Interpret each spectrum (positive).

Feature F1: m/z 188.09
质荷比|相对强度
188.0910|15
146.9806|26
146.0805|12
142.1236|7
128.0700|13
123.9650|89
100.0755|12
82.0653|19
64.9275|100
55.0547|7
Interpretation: Low-mass fragments fit 100.0755 C5H10NO+, 82.0653 C5H8N+. Formula: undetermined. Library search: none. Observed at 312 s.

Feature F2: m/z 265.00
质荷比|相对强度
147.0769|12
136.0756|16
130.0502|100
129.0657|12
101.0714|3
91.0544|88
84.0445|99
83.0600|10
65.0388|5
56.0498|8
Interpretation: Low-mass fragments fit 56.0498 C3H6N+. Formula: undetermined. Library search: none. Observed at 312 s.

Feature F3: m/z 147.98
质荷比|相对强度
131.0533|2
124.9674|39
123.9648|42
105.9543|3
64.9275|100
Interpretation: Reads as inorganic or metal-containing ion. Estimated probability 0.80. Observed at 308 s.

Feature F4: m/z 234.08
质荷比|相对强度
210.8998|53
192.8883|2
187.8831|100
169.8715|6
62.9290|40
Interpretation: Reads as inorganic or metal-containing ion. Estimated probability 0.80. Observed at 309 s.

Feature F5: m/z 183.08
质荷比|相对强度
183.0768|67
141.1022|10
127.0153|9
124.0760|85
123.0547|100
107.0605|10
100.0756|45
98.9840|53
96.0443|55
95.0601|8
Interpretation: Formula: undetermined. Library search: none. Observed at 310 s.

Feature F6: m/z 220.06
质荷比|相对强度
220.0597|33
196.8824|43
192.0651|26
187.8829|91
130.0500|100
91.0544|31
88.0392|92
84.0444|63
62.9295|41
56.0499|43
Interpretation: Low-mass fragments fit 130.0500 C5H8NO3+, 91.0544 C7H7+, 88.0392 C3H6NO2+, 84.0444 C4H6NO+, 56.0499 C3H6N+. Often a marker: 91.0544 (benzyl or tropylium), 84.0444 (glutamate or glutamine fragment); isomers are possible. Formula: undetermined. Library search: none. Observed at 311 s.

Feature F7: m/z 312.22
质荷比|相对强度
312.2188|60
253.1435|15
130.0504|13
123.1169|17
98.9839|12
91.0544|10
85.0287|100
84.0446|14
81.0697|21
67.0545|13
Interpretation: Low-mass fragments fit 123.1169 C9H15+, 91.0544 C7H7+, 85.0287 C4H5O2+, 84.0446 C4H6NO+, 81.0697 C6H9+, 67.0545 C5H7+. Formula: undetermined. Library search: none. Observed at 307 s.

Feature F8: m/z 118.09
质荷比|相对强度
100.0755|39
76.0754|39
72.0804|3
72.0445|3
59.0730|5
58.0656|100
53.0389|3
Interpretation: Formula: undetermined. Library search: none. Observed at 321 s.

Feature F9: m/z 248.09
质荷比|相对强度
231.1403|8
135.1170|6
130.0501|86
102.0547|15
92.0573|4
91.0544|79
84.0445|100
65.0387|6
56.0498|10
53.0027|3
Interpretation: Low-mass fragments fit 130.0501 C5H8NO3+, 102.0547 C4H8NO2+, 91.0544 C7H7+, 84.0445 C4H6NO+, 65.0387 C5H5+, 56.0498 C3H6N+. Often a marker: 91.0544 (benzyl or tropylium), 84.0445 (glutamate or glutamine fragment); isomers are possible. Formula: undetermined. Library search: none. Observed at 312 s.

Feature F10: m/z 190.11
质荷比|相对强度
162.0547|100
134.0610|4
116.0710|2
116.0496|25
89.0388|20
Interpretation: Low-mass fragments fit 116.0496 C8H6N+. Formula: undetermined. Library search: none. Observed at 315 s.

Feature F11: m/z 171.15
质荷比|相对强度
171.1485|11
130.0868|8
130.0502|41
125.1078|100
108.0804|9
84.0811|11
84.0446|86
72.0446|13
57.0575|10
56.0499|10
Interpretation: Low-mass fragments fit 125.1078 C7H13N2+, 84.0811 C5H10N+, 84.0446 C4H6NO+, 72.0446 C3H6NO+, 56.0499 C3H6N+. Often a marker: 84.0446 (glutamate or glutamine fragment); isomers are possible. Formula: undetermined. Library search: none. Observed at 306 s.

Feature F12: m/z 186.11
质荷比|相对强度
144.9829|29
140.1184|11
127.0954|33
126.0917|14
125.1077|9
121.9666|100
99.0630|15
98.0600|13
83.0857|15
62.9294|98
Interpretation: Low-mass fragments fit 140.1184 C7H14N3+. Formula: undetermined. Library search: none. Observed at 315 s.

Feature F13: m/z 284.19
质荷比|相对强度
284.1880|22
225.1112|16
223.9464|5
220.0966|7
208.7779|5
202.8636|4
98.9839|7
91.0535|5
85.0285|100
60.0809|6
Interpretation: Low-mass fragments fit 60.0809 C3H10N+. Formula: undetermined. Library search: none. Observed at 313 s.

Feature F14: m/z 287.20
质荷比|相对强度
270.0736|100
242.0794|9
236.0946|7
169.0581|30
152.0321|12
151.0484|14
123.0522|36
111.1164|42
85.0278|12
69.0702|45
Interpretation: Low-mass fragments fit 111.1164 C8H15+, 69.0702 C5H9+. Formula: undetermined. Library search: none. Observed at 320 s.

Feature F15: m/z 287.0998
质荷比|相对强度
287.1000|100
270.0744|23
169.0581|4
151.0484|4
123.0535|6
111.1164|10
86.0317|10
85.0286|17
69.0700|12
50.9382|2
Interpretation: Low-mass fragments fit 85.0286 C4H5O2+, 69.0700 C5H9+. Formula: undetermined. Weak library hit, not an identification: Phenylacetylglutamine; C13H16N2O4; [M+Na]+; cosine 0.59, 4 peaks. Observed at 308 s.

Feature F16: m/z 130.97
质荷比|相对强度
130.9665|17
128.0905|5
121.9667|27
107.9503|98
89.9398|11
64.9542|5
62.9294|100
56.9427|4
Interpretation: Reads as inorganic or metal-containing ion. Estimated probability 0.80. Observed at 321 s.

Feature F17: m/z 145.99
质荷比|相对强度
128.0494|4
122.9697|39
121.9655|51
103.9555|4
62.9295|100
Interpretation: Reads as inorganic or metal-containing ion. Estimated probability 0.80. Observed at 311 s.

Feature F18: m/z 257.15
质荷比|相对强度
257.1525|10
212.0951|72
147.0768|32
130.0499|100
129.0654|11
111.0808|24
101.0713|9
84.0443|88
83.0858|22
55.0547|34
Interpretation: Low-mass fragments fit 147.0768 C5H11N2O3+, 130.0499 C5H8NO3+, 129.0654 C5H9N2O2+, 111.0808 C7H11O+, 101.0713 C4H9N2O+, 84.0443 C4H6NO+, 83.0858 C6H11+, 55.0547 C4H7+. Often a marker: 84.0443 (glutamate or glutamine fragment); isomers are possible. Formula: undetermined. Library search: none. Observed at 315 s.

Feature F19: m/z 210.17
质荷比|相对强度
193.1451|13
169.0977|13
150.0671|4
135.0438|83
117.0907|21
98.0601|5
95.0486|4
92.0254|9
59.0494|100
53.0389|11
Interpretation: Formula: undetermined. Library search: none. Observed at 316 s.

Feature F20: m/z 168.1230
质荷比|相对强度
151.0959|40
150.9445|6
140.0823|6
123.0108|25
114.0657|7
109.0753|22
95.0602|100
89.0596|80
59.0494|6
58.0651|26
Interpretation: Low-mass fragments fit 95.0602 C5H7N2+. Formula: undetermined. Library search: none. Observed at 309 s.

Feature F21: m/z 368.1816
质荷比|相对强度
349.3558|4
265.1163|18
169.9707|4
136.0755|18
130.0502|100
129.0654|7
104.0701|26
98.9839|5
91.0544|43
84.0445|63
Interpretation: Low-mass fragments fit 136.0755 C8H10NO+, 130.0502 C5H8NO3+, 129.0654 C5H9N2O2+, 91.0544 C7H7+, 84.0445 C4H6NO+. Often a marker: 136.0755 (tyrosine immonium), 91.0544 (benzyl or tropylium), 84.0445 (glutamate or glutamine fragment); isomers are possible. Formula: undetermined. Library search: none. Observed at 308 s.

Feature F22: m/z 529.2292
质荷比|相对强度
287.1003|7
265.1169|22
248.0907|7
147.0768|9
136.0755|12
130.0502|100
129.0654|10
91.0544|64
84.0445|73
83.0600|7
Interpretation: Low-mass fragments fit 147.0768 C5H11N2O3+, 136.0755 C8H10NO+, 130.0502 C5H8NO3+, 129.0654 C5H9N2O2+, 91.0544 C7H7+, 84.0445 C4H6NO+, 83.0600 C4H7N2+. Often a marker: 91.0544 (benzyl or tropylium), 84.0445 (glutamate or glutamine fragment); isomers are possible. Formula: undetermined. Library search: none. Observed at 307 s.

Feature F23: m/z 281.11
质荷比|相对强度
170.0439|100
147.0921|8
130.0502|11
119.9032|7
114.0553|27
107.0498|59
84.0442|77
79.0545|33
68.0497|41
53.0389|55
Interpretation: Low-mass fragments fit 130.0502 C5H8NO3+, 114.0553 C5H8NO2+, 84.0442 C4H6NO+, 79.0545 C6H7+, 68.0497 C4H6N+, 53.0389 C4H5+. Often a marker: 84.0442 (glutamate or glutamine fragment); isomers are possible. Formula: undetermined. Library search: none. Observed at 321 s.

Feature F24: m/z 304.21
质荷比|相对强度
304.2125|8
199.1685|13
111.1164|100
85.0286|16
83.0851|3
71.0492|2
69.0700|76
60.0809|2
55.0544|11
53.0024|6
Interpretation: Low-mass fragments fit 111.1164 C8H15+, 85.0286 C4H5O2+, 69.0700 C5H9+, 55.0544 C4H7+. Often a marker: 85.0286 (the acylcarnitine marker); isomers are possible. Formula: undetermined. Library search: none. Observed at 314 s.

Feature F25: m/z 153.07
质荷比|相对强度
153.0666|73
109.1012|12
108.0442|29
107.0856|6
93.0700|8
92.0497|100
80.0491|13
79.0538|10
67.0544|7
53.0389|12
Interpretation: Formula: undetermined. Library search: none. Observed at 318 s.

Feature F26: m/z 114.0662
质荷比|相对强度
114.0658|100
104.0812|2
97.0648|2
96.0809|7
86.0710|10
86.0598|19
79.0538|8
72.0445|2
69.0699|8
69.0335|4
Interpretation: Low-mass fragments fit 97.0648 C6H9O+, 86.0710 C3H8N3+, 86.0598 C4H8NO+, 72.0445 C3H6NO+, 69.0699 C5H9+, 69.0335 C4H5O+. Formula: undetermined. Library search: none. Observed at 324 s.

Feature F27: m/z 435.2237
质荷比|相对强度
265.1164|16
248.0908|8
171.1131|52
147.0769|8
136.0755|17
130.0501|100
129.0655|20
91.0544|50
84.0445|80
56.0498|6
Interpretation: Low-mass fragments fit 171.1131 C8H15N2O2+, 147.0769 C5H11N2O3+, 136.0755 C8H10NO+, 130.0501 C5H8NO3+, 129.0655 C5H9N2O2+, 91.0544 C7H7+, 84.0445 C4H6NO+, 56.0498 C3H6N+. Often a marker: 136.0755 (tyrosine immonium), 91.0544 (benzyl or tropylium), 84.0445 (glutamate or glutamine fragment); isomers are possible. Formula: undetermined. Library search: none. Observed at 309 s.

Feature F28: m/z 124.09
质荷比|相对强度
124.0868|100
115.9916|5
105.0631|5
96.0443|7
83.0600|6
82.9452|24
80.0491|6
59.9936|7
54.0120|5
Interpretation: Formula: undetermined. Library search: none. Observed at 321 s.

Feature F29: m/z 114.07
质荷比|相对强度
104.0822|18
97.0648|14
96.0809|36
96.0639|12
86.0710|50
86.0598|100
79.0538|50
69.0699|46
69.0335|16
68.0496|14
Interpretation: Formula: undetermined. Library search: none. Observed at 307 s.

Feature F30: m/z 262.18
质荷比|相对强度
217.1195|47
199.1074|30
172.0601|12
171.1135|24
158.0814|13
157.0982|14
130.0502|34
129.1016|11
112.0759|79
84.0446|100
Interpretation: Low-mass fragments fit 112.0759 C6H10NO+, 84.0446 C4H6NO+. Often a marker: 84.0446 (glutamate or glutamine fragment); isomers are possible. Formula: undetermined. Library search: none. Observed at 324 s.

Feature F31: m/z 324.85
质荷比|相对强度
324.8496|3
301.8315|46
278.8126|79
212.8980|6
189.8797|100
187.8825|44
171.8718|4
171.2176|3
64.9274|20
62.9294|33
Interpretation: Reads as inorganic or metal-containing ion. Estimated probability 0.80. Observed at 325 s.

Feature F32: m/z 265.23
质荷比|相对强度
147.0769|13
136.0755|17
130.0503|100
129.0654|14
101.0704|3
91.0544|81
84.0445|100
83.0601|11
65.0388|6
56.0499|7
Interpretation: Low-mass fragments fit 65.0388 C5H5+, 56.0499 C3H6N+. Formula: undetermined. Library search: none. Observed at 309 s.

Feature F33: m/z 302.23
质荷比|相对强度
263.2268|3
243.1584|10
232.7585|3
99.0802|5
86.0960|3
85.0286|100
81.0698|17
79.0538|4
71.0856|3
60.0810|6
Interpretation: Low-mass fragments fit 99.0802 C6H11O+, 85.0286 C4H5O2+, 81.0698 C6H9+, 60.0810 C3H10N+. Often a marker: 85.0286 (the acylcarnitine marker); isomers are possible. Formula: undetermined. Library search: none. Observed at 323 s.

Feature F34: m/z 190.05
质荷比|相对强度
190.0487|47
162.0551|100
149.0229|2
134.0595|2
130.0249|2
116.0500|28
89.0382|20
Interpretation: Low-mass fragments fit 89.0382 C7H5+. Formula: undetermined. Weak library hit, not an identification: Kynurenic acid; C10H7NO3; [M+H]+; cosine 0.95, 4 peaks. Observed at 316 s.

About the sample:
Species: Homo sapiens
Instrument: Q Exactive
Study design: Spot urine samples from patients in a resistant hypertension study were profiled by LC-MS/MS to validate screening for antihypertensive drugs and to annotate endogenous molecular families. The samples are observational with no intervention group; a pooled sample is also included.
Clinical group: resistant hypertension patients
Smoking: NonSmoker
Material: urine
Extract: chloroform/methanol/water (1:3:1)
Method: pHILIC, Q Exactive, positive mode MS/MS
Study: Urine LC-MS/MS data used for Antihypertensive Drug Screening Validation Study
